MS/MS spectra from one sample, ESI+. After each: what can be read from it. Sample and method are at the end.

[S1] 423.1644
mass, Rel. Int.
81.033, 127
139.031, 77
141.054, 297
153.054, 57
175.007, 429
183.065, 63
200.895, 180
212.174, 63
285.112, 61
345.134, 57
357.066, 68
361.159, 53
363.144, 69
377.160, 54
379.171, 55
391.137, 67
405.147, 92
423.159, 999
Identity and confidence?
Neutral losses: CH4O to 391.137. Small ions: 153.054 C8H9O3+, 141.054 C7H9O3+, 81.033 C5H5O+. tR 5.4 min.

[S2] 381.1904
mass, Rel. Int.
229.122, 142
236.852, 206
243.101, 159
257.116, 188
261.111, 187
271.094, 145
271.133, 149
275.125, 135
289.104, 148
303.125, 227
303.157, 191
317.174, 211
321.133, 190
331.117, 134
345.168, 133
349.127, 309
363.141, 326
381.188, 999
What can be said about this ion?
C20H29O7+; most likely C20H28O7 as [M+H]+. No structure assigned. tR 5.8 min.

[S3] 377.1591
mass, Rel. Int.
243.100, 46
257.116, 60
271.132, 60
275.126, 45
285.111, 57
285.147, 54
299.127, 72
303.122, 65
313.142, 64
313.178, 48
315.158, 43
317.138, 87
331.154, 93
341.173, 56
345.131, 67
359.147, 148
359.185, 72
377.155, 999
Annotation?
Neutral losses: H2O to 359.147, CH4O to 345.131, CH2O2 + H2O to 313.142. tR 6.0 min.

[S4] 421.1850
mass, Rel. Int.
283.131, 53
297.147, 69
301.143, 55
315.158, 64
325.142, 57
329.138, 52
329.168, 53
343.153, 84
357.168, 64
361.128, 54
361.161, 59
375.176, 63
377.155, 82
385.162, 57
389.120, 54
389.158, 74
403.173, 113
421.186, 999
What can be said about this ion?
C22H29O8+; most likely C22H28O8 as [M+H]+. No structure assigned. (p = 0.88). tR 5.9 min.
Fragment ions: 421.186: C22H29O8+ precursor; 403.173: C22H27O7+ loss of H2O; 389.158: C21H25O7+ loss of CH4O; 385.162: C22H25O6+ loss of 2 H2O; 357.168: C21H25O5+ loss of CH2O2 + H2O; 343.153: C20H23O5+ loss of C2H6O3; 325.142: C20H21O4+ loss of C2H8O4; 315.158: C19H23O4+; 301.143: C18H21O4+; 297.147: C19H21O3+; 283.131: C18H19O3+

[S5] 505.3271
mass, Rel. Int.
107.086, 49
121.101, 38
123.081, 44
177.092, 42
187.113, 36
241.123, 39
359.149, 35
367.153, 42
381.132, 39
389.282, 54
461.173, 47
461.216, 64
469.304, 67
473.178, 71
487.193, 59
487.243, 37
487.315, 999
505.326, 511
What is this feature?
Tentative composition C28H45N2O6+. (p = 0.63). tR 6.2 min.
Fragment ions: 505.326: C28H45N2O6+ precursor; 487.315: C28H43N2O5+ loss of H2O; 469.304: C28H41N2O4+ loss of 2 H2O; 107.086: C8H11+

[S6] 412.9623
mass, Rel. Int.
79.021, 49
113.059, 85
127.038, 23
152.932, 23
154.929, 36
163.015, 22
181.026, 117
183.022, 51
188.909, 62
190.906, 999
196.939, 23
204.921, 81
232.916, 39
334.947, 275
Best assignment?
Reads as inorganic or metal-containing ion. (p = 0.80). tR 5.7 min.

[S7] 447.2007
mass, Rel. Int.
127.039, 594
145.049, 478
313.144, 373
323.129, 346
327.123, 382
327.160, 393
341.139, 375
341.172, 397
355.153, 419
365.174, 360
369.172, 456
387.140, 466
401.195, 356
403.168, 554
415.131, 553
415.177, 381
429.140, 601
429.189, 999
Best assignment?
Neutral losses: H2O to 429.189. Small ions: 145.049 C6H9O4+, 127.039 C6H7O3+. tR 6.1 min.

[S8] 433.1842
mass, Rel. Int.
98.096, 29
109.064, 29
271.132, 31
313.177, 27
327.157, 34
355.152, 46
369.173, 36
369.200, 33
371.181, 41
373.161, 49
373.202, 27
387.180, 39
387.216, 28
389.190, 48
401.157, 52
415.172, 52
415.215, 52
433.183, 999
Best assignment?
The ion is C23H29O8+. A better scan would help confirm this. tR 6.5 min.

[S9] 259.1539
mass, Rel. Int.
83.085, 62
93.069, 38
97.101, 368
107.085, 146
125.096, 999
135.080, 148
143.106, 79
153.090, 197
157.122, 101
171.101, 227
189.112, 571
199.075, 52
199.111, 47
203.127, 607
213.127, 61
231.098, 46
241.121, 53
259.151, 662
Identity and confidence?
C13H23O5+; most likely C13H22O5 as [M+H]+. No structure assigned. (p = 0.70). tR 5.6 min.
Fragment ions: 259.151: C13H23O5+ precursor; 203.127: C10H19O4+ loss of C3H4O; 189.112: C9H17O4+ loss of C4H6O; 171.101: C9H15O3+ loss of C4H8O2; 157.122: C9H17O2+; 153.090: C9H13O2+; 143.106: C8H15O2+; 135.080: C9H11O+; 125.096: C8H13O+; 107.085: C8H11+; 97.101: C7H13+; 83.085: C6H11+

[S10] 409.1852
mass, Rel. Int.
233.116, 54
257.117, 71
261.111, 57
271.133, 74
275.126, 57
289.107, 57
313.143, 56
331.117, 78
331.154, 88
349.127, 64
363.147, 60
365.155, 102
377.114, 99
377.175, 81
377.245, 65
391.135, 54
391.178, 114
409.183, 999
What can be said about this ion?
Tentative composition C21H29O8+. tR 5.7 min.

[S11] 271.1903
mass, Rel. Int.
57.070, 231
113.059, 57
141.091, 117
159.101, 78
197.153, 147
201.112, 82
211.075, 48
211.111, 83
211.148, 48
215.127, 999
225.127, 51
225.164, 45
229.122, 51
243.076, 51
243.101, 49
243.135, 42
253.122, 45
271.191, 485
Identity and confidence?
C15H27O4+; most likely C15H26O4 as [M+H]+. No structure assigned. (p = 0.85). tR 6.1 min.
Fragment ions: 271.191: C15H27O4+ precursor; 215.127: C11H19O4+ loss of C4H8; 201.112: C10H17O4+ loss of C5H10; 197.153: C12H21O2+ loss of C3H6O2; 159.101: C8H15O3+; 141.091: C8H13O2+; 113.059: C6H9O2+; 57.070: C4H9+

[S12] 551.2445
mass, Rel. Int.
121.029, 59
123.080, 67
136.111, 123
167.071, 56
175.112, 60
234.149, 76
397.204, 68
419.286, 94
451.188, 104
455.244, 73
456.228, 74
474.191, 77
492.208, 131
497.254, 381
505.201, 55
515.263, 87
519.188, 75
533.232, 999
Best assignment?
Neutral losses: H2O to 533.232. Small ions: 136.111 C9H14N+. tR 6.4 min.

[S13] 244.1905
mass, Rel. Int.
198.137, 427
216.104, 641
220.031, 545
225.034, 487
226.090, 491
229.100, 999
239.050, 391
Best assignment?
The ion is C13H26NO3+. A better scan would help confirm this. tR 6.4 min.

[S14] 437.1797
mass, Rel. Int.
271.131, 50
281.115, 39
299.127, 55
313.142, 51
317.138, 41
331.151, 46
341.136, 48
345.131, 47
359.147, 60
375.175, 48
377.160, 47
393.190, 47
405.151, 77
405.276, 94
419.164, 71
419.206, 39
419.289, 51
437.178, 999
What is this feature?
Tentative composition C22H29O9+. A better scan would help confirm this. (p = 0.79). tR 6.0 min.
Fragment ions: 437.178: C22H29O9+ precursor; 359.147: C20H23O6+ loss of C2H6O3; 345.131: C19H21O6+ loss of C3H8O3; 341.136: C20H21O5+ loss of C2H8O4; 317.138: C18H21O5+; 313.142: C19H21O4+; 299.127: C18H19O4+; 271.131: C17H19O3+

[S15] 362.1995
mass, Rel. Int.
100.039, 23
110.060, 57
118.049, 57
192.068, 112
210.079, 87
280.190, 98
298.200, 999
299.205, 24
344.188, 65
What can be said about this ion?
Tentative composition C17H32NO5S+. A better scan would help confirm this. (p = 0.79). tR 5.5 min.
Fragment ions: 344.188: C17H30NO4S+ loss of H2O; 298.200: C16H28NO4+ loss of CH4OS; 280.190: C16H26NO3+ loss of CH6O2S; 210.079: C7H16NO4S+; 192.068: C7H14NO3S+; 118.049: C4H8NO3+; 110.060: C6H8NO+

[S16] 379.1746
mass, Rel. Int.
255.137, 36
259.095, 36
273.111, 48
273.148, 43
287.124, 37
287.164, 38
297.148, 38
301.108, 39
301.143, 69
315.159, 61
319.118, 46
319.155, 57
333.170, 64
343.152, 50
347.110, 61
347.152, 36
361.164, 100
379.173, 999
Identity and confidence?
C20H27O7+; most likely C20H26O7 as [M+H]+. No structure assigned. tR 5.6 min.

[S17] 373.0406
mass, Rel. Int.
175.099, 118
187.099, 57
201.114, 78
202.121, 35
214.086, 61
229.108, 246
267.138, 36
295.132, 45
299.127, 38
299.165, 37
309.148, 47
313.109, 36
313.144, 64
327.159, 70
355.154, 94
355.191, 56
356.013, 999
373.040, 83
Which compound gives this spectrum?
Neutral losses: NH3 to 356.013. Formula candidates: C18H14ClN2O3S+ 0.14. tR 5.5 min.

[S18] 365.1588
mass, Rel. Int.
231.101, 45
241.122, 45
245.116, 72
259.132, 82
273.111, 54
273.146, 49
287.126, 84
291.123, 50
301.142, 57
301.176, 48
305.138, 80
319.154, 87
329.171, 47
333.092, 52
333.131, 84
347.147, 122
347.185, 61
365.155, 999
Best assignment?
Neutral losses: H2O to 347.147, CH4O to 333.131, CH2O2 + H2O to 301.142. tR 5.8 min.

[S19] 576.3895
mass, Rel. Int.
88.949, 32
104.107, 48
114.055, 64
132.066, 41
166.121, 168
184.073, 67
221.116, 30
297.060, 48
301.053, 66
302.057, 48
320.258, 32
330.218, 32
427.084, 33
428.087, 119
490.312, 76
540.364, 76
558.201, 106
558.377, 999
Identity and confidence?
Tentative composition C33H54NO7+. (p = 0.76). tR 6.0 min.
Fragment ions: 558.377: C33H52NO6+ loss of H2O; 540.364: C33H50NO5+ loss of 2 H2O; 166.121: C10H16NO+; 132.066: C5H10NO3+; 114.055: C5H8NO2+; 104.107: C5H14NO+

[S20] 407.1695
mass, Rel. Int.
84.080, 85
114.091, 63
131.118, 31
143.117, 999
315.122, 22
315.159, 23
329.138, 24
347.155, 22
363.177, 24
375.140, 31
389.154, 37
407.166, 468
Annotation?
The ion is C21H27O8+. A better scan would help confirm this. Some main peaks are unassigned, so the spectrum may be mixed. tR 6.1 min.

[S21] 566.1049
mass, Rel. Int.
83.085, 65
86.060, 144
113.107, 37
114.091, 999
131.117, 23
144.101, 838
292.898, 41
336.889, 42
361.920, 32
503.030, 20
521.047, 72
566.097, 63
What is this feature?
Small ions: 144.101 C7H14NO2+, 114.091 C6H12NO+, 86.060 C4H8NO+, 83.085 C6H11+. tR 5.5 min.

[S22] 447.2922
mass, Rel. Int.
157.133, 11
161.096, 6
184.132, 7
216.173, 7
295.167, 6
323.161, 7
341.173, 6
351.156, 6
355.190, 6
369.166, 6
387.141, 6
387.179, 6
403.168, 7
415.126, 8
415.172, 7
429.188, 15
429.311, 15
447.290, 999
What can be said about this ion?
Tentative composition C21H44NaO8+. Another ion of the same compound would help confirm this. tR 6.5 min.

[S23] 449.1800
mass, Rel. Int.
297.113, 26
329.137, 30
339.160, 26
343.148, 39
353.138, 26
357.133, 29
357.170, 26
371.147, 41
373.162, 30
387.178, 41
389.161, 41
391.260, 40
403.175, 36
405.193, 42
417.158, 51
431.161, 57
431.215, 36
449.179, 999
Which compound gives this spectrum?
Tentative composition C23H29O9+. tR 5.6 min.

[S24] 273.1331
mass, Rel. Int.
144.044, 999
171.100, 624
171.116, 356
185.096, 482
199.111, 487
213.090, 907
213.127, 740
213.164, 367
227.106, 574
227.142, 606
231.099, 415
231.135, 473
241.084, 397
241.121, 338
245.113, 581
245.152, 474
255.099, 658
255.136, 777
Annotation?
Tentative composition C13H21O6+. This spectrum alone may not be enough to confirm it. tR 6.3 min.

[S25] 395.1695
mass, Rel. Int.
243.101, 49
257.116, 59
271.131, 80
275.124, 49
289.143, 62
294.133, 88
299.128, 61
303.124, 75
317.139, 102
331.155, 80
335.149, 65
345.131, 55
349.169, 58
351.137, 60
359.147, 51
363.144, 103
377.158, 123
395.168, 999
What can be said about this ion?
Tentative composition C20H27O8+. tR 5.8 min.

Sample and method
Source given for the study: environmental samples
MS platform: LTQ Orbitrap Elite
Run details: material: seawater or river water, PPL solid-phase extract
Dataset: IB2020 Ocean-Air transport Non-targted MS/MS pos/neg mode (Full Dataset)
